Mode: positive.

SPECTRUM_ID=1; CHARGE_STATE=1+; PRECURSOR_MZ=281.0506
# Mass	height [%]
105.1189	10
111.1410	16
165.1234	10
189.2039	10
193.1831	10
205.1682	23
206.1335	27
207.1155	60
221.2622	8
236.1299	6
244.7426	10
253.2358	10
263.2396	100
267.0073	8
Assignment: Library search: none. No confident formula. It comes off at 398 s.

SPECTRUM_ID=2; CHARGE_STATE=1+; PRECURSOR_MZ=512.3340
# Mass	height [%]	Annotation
104.1068	78	C5H14NO+
184.0733	100	C5H15NO4P+
258.1101	5	C8H21NO6P+
494.3246	13	C24H49NO7P+ (H2O lost)
512.3346	57	precursor
Assignment: A weak lead: LPC 16:0;O, C24H50NO8P, [M+H]+. (p = 0.97). It comes off at 398 s.

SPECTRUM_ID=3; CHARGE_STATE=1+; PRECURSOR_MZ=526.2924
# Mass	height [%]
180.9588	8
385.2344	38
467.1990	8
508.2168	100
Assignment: Ion formula probably C27H45NO7P+. This scan alone may not settle the call. Some main peaks are unassigned, so the spectrum may be mixed. It comes off at 403 s.

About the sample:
Mass spectrometer: LTQ Velos ETD
This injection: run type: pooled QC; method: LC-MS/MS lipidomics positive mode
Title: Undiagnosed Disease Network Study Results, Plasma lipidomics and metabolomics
